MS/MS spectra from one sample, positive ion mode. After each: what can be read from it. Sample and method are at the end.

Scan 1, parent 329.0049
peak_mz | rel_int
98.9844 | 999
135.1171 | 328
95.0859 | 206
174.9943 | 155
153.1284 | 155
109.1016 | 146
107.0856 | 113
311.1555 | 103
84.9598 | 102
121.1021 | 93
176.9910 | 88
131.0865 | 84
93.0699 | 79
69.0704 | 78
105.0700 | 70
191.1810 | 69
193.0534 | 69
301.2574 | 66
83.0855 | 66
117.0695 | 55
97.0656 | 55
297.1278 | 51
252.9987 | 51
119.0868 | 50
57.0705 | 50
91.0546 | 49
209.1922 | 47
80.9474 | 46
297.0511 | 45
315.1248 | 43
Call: Ion formula probably C9H19Cl3O4P+. What was isolated is the M+2 isotope of that ion. The spectrum may be mixed. Elutes at 13.4 min. Energy setting: 32.

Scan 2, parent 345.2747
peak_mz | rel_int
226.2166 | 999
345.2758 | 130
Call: Composition C18H37N2O4+; not identified further. This scan alone may not settle the call. Elutes at 13.4 min. Energy setting: 32.
Fragment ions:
- 226.2166 C14H28NO+
- 345.2758 C18H37N2O4+ precursor
Chance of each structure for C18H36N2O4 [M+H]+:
- CCCCCCCCCCCC(=O)NCCN(CCO)CC(=O)O, p=0.13
- not listed, p=0.87

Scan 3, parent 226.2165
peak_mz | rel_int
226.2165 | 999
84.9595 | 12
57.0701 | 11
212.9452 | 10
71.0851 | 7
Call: Ion formula probably C14H28NO+. Elutes at 13.4 min. Energy setting: 32.

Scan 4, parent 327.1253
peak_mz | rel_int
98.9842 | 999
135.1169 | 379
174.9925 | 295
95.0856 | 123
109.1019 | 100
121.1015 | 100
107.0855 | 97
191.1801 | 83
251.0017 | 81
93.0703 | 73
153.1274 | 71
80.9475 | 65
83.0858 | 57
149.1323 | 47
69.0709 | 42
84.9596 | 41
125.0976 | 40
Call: Small ions: 153.1274 C10H17O+, 135.1169 C10H15+, 121.1015 C9H13+, 107.0855 C8H11+, 95.0856 C7H11+, 93.0703 C7H9+, 83.0858 C6H11+. Elutes at 13.4 min. Energy setting: 32.

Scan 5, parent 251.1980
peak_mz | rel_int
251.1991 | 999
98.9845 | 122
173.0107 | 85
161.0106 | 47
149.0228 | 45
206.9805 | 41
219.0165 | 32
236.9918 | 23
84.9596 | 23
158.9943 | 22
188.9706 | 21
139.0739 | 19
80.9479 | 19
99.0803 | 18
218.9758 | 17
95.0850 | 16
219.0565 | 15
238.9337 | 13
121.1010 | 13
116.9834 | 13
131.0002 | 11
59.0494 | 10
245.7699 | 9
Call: Small ions: 99.0803 C6H11O+, 59.0494 C3H7O+. The spectrum may be mixed. Elutes at 13.4 min. Energy setting: 32.

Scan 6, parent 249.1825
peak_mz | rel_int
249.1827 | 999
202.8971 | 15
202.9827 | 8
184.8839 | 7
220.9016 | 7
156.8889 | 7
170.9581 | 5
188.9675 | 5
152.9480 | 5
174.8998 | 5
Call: Reads as inorganic or metal-containing ion. Elutes at 13.4 min. Energy setting: 32.

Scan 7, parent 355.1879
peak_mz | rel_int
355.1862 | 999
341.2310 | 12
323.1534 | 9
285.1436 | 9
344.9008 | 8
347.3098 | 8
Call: Ion formula probably C20H28NaO4+. Elutes at 13.4 min. Energy setting: 32.

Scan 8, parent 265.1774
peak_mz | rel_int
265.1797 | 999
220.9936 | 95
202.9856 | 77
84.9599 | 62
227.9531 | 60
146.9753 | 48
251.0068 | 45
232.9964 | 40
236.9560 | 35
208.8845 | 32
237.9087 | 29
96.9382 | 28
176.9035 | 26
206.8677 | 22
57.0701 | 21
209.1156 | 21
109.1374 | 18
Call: Precursor loses C4H8 to 209.1156. Small ions: 57.0701 C4H9+. Elutes at 13.4 min. Energy setting: 32.

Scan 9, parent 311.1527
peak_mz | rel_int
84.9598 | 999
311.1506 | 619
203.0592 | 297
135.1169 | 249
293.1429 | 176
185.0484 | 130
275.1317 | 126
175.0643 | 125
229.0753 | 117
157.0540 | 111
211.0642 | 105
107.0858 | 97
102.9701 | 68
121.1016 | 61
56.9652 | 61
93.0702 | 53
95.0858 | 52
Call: Small ions: 135.1169 C10H15+, 121.1016 C9H13+, 107.0858 C8H11+, 95.0858 C7H11+, 93.0702 C7H9+. The spectrum may be mixed. Elutes at 13.4 min. Energy setting: 32.

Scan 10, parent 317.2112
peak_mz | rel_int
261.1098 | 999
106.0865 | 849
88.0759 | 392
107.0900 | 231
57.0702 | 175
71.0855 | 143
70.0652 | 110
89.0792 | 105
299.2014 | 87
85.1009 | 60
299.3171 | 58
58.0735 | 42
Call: Small ions: 106.0865 C4H12NO2+, 88.0759 C4H10NO+, 85.1009 C6H13+, 71.0855 C5H11+, 70.0652 C4H8N+, 57.0702 C4H9+. The spectrum may be mixed. Elutes at 13.5 min. Energy setting: 32.

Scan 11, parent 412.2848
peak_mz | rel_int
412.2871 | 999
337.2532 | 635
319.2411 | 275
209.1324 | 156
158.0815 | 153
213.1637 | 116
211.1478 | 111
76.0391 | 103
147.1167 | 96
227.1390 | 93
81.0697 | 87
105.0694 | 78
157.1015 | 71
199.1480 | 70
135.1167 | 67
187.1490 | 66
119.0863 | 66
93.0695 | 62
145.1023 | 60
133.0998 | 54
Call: C26H38NO3+; most likely C26H41NO5 as [M+H-2H2O]+. No structure assigned. Elutes at 13.4 min. Energy setting: 32.
Fragment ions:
- 76.0391 C2H6NO2+
- 81.0697 C6H9+
- 93.0695 C7H9+
- 105.0694 C8H9+
- 119.0863 C9H11+
- 135.1167 C10H15+
- 147.1167 C11H15+
- 157.1015 C12H13+
- 158.0815 C7H12NO3+
- 187.1490 C14H19+
- 199.1480 C15H19+
- 209.1324 C16H17+
- 211.1478 C16H19+
- 213.1637 C16H21+
- 337.2532 C24H33O+
- 412.2871 C26H38NO3+ precursor

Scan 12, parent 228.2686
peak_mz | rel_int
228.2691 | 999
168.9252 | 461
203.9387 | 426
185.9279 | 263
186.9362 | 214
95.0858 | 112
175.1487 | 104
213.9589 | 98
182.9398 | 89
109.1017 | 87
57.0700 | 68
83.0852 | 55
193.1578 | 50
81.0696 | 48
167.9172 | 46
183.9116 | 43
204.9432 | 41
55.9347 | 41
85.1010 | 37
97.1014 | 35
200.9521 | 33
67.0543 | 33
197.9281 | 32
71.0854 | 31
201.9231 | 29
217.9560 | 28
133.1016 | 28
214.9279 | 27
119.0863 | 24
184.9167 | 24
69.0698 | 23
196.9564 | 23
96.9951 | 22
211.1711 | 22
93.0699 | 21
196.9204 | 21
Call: Ion formula probably C15H34N+. This spectrum alone may not be enough to confirm it. Some main peaks are unassigned, so the spectrum may be mixed. The spectrum may be mixed. Elutes at 13.4 min. Energy setting: 32.

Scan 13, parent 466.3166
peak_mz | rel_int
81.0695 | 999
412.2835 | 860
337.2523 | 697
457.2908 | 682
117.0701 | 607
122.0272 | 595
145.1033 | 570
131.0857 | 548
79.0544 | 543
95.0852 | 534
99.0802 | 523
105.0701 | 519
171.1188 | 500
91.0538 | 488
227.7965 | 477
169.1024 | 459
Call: Ion formula probably C26H44NO6+. Elutes at 13.4 min. Energy setting: 32.
Fragment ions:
- 79.0544 C6H7+
- 81.0695 C6H9+
- 91.0538 C7H7+
- 95.0852 C7H11+
- 99.0802 C6H11O+
- 105.0701 C8H9+
- 117.0701 C9H9+
- 131.0857 C10H11+
- 337.2523 C24H33O+
- 412.2835 C26H38NO3+
Chance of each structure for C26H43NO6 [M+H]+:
- glycocholic acid, CC(CCC(=O)NCC(=O)O)C1CCC2C3C(O)CC4CC(O)CCC4(C)C3CC(O)C12C, p=0.07
- CC(CCC(=O)NCC(=O)O)C1CCC2C3CCC4CC(O)CC(O)C4(C)C3CC(O)C12C (in silico), p=0.03
- not listed, p=0.90

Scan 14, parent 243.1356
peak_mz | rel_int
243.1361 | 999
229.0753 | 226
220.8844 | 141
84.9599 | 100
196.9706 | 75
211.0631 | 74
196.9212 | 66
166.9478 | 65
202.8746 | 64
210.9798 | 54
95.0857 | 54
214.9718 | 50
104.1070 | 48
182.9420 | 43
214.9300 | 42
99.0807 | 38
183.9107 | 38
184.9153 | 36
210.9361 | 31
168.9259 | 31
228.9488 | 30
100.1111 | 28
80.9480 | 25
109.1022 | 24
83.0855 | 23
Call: Small ions: 104.1070 C5H14NO+, 99.0807 C6H11O+, 95.0857 C7H11+, 83.0855 C6H11+. Possible markers: 104.1070 (choline). The spectrum may be mixed. Elutes at 13.4 min. Energy setting: 32.

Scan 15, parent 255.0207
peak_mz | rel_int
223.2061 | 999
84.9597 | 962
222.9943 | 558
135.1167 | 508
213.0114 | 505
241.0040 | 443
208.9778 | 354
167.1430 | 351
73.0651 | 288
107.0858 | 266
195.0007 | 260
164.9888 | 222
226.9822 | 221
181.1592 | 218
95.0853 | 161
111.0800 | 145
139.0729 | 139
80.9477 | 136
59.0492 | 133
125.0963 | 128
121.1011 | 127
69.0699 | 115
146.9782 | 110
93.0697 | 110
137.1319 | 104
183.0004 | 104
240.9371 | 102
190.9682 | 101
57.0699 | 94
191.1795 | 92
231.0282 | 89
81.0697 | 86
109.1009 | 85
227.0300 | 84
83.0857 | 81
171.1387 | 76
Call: Precursor loses CH4O to 222.9943, C2H2O to 213.0114, C2H6O to 208.9778. The spectrum may be mixed. Elutes at 13.4 min. Energy setting: 32.

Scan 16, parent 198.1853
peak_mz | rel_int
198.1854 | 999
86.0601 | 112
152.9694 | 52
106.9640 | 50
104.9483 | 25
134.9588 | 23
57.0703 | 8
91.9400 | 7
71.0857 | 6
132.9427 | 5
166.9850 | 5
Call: C12H24NO+; most likely C12H23NO as [M+H]+. No structure assigned. Elutes at 13.4 min. Energy setting: 32.

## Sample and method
Organism or sample type: Homo sapiens
MS platform: Thermo Q Exactive HF-X Orbitrap
Birth outcome: Not-live birth
Clinical group: low semen quality
Material: seminal plasma
This injection: seminal quality: LSQ; chromatography: Reversed phase; Acquity UPLC HSS T3 C18 (100 x 2.1mm, 1.8um)
Dataset: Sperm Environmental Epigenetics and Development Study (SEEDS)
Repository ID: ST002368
